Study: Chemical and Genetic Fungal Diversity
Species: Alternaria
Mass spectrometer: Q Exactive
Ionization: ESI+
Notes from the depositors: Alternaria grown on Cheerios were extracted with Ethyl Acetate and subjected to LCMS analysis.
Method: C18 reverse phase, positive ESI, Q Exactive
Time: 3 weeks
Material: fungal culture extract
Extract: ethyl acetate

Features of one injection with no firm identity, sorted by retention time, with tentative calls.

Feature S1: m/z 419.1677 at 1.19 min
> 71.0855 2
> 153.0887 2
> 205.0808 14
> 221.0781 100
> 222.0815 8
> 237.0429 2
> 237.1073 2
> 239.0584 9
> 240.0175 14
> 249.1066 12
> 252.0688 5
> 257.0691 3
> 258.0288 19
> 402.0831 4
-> Tentative composition C20H28NaO8+. Estimated probability 0.84.
Peak assignments: m/z 221.0781 C10H14NaO4+

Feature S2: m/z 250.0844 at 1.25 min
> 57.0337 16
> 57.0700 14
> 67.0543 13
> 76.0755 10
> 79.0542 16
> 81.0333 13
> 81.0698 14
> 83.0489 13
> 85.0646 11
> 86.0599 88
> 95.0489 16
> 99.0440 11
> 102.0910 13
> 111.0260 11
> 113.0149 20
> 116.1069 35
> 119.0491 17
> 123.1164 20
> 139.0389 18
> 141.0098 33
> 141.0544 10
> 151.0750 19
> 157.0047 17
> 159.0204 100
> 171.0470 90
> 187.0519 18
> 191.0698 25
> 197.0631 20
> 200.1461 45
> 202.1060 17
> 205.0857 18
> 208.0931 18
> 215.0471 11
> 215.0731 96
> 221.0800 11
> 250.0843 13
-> Mass differences fit H2O + NH3 to 215.0471, C3H9NO2 to 159.0204. By mass alone: 141.0544 C7H9O3+, 116.1069 C6H14NO+, 102.0910 C5H12NO+, 99.0440 C5H7O2+, 95.0489 C6H7O+, 86.0599 C4H8NO+, 85.0646 C5H9O+, 83.0489 C5H7O+, 81.0698 C6H9+, 81.0333 C5H5O+, 79.0542 C6H7+, 76.0755 C3H10NO+, 67.0543 C5H7+, 57.0700 C4H9+, 57.0337 C3H5O+.

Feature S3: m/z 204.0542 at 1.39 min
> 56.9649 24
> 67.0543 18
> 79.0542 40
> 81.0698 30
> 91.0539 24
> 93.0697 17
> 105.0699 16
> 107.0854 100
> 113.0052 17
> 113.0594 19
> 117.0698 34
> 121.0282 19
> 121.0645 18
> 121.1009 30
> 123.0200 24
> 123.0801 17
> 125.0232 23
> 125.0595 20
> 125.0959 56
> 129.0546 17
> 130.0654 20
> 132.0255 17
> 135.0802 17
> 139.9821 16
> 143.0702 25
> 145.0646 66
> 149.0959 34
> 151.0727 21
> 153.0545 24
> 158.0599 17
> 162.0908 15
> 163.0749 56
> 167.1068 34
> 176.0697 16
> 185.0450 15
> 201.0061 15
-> By mass alone: 143.0702 C7H11O3+, 130.0654 C9H8N+, 129.0546 C6H9O3+, 125.0959 C8H13O+, 125.0595 C7H9O2+, 113.0594 C6H9O2+, 67.0543 C5H7+.

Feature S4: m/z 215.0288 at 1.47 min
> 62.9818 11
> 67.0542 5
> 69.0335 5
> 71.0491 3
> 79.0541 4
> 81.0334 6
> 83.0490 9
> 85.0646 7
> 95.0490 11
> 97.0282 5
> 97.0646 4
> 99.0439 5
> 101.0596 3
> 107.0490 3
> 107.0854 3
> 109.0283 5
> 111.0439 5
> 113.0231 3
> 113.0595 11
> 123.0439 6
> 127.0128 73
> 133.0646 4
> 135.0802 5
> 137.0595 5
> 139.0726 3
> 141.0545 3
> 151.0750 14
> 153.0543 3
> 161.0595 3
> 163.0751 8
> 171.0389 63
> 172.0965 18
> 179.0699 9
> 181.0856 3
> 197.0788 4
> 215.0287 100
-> Mass differences fit CO2 to 171.0389.

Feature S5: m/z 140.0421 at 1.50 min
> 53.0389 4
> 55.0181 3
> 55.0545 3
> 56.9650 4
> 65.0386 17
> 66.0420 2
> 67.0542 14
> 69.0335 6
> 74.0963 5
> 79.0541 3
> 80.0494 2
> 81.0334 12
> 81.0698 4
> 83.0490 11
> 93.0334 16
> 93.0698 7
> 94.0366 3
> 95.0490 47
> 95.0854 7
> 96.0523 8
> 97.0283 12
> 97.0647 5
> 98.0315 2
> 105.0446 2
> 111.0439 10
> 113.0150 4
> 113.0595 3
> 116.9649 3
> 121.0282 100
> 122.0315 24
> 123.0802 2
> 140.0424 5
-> Likely formula C7H6O3 ([M+H]+, ion C7H7O3+). What was isolated is the M+1 isotope of that ion. Estimated probability 0.72.

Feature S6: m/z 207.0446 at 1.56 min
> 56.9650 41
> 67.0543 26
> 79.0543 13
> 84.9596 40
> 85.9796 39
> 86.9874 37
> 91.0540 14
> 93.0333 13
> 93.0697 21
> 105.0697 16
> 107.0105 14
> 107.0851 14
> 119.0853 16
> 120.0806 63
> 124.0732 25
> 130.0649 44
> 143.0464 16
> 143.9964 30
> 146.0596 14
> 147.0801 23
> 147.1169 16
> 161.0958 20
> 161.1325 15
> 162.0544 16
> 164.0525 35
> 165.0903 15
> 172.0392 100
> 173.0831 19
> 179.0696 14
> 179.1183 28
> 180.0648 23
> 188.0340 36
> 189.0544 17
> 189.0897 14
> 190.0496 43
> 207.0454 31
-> Reads as calcium adduct ion (CaC5H14N3OCl+). Estimated probability 0.55.

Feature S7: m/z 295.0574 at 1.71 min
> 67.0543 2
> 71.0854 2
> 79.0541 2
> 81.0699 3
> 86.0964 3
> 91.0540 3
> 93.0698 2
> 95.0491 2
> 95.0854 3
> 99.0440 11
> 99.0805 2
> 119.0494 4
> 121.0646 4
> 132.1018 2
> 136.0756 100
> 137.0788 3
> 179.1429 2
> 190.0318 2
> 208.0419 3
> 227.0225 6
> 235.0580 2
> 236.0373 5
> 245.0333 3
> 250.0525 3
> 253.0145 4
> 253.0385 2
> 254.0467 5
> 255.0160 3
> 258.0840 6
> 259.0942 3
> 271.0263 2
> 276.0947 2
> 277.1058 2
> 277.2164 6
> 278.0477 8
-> The ion is C12H16KO6+. Another ion of the same compound would help confirm this. Some main peaks are unassigned, so the spectrum may be mixed.

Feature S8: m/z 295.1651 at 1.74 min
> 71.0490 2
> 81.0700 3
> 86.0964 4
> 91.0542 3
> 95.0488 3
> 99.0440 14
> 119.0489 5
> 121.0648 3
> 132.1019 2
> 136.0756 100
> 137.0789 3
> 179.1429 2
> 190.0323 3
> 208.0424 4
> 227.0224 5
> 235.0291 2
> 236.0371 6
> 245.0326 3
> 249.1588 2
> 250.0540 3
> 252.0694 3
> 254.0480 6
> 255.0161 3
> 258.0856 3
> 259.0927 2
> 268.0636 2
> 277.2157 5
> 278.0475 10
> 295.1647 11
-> Tentatively H-Tyr-Ile-OH, CCC(C)C(NC(=O)C(N)Cc1ccc(O)cc1)C(=O)O or a related isomer (C15H22N2O4, [M+H]+). Estimated probability 0.58.
Peak assignments: m/z 99.0440 C5H7O2+; m/z 119.0489 C8H7O+; m/z 136.0756 C8H10NO+; m/z 295.1647 C15H23N2O4+ (precursor)

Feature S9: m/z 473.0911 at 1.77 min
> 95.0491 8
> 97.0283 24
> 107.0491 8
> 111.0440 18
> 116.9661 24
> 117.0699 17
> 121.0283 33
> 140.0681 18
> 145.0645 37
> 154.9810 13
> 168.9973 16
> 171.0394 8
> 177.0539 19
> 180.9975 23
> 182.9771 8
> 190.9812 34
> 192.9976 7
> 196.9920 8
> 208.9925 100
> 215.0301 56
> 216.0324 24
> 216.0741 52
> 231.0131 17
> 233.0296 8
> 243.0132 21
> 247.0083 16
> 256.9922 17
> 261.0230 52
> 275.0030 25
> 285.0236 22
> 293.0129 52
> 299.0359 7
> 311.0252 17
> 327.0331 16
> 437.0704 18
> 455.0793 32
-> Mass differences fit 2 H2O to 437.0704, C6H10O4 to 327.0331. By mass alone: 171.0394 C6H7N2O4+, 117.0699 C9H9+, 111.0440 C6H7O2+, 107.0491 C7H7O+, 97.0283 C5H5O2+, 95.0491 C6H7O+.

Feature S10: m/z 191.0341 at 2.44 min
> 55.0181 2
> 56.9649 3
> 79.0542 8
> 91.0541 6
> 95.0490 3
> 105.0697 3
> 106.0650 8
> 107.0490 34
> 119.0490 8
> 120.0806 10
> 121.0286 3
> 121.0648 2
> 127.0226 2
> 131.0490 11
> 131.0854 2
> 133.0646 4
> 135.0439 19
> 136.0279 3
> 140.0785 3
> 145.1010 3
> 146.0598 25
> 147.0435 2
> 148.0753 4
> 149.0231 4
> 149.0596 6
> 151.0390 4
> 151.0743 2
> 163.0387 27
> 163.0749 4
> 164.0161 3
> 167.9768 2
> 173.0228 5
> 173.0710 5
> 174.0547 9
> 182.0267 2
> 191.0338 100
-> Mass differences fit H2O to 173.0228, CO to 163.0387, C2H2O to 149.0231. By mass alone: 55.0181 C3H3O+.

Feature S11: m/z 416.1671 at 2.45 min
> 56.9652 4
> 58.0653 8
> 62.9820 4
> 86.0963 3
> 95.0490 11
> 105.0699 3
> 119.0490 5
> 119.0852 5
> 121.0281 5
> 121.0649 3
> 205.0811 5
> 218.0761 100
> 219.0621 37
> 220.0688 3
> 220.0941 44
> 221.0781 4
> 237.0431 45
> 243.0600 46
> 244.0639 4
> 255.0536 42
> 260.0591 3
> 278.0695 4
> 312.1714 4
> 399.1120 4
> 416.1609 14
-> By mass alone: 95.0490 C6H7O+, 58.0653 C3H8N+.

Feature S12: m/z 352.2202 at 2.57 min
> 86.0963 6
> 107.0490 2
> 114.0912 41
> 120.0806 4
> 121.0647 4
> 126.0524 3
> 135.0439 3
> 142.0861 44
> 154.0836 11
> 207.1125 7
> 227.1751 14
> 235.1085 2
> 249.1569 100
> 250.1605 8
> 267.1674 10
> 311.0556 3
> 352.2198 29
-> Likely formula C16H31N3O4 ([M+Na]+, ion C16H31N3NaO4+). Another ion of the same compound would help confirm this. Estimated probability 0.73.
Peak assignments: m/z 86.0963 C5H12N+; m/z 114.0912 C6H12NO+; m/z 120.0806 C8H10N+; m/z 142.0861 C7H12NO2+; m/z 154.0836 C6H13NNaO2+; m/z 227.1751 C12H23N2O2+; m/z 249.1569 C12H22N2NaO2+; m/z 267.1674 C12H24N2NaO3+; m/z 352.2198 C16H31N3NaO4+ (precursor)

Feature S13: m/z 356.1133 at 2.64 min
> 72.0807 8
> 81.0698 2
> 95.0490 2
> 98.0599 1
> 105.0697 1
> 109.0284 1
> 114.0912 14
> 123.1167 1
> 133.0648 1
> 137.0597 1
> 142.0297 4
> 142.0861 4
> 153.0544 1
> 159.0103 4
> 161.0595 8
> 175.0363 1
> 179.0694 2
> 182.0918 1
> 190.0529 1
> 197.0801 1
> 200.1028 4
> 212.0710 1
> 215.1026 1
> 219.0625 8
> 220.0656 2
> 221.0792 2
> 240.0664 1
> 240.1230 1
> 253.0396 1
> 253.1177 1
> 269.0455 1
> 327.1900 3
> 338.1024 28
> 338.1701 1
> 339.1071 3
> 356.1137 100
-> Mass differences fit H2O to 338.1024. By mass alone: 142.0861 C7H12NO2+, 114.0912 C6H12NO+, 95.0490 C6H7O+, 81.0698 C6H9+, 72.0807 C4H10N+.

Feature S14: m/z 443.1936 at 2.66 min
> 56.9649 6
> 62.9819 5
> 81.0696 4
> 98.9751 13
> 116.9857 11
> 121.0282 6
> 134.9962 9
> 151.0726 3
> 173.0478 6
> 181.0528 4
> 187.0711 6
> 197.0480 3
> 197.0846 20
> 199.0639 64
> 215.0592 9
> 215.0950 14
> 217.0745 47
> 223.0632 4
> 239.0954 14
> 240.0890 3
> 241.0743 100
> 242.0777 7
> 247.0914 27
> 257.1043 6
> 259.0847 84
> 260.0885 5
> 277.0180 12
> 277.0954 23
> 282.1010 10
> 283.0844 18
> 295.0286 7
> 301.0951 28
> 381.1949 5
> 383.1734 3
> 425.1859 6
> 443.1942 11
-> Likely metal adduct ion. Estimated probability 0.52.

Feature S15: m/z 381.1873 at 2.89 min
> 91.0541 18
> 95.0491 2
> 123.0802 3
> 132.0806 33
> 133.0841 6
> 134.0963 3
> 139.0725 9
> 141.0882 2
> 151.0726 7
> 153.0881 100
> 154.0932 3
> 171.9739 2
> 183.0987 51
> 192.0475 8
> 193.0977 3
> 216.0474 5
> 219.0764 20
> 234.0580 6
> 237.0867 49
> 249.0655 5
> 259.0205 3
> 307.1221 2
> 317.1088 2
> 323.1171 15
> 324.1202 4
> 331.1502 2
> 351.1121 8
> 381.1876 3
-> By mass alone: 132.0806 C9H10N+, 91.0541 C7H7+.

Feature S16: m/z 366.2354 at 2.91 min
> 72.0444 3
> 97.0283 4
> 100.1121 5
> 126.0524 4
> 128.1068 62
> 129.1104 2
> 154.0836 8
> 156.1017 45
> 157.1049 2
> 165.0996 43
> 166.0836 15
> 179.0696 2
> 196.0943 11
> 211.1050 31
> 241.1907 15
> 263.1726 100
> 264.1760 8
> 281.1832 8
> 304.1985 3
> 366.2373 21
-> By mass alone: 156.1017 C8H14NO2+, 128.1068 C7H14NO+, 100.1121 C6H14N+.
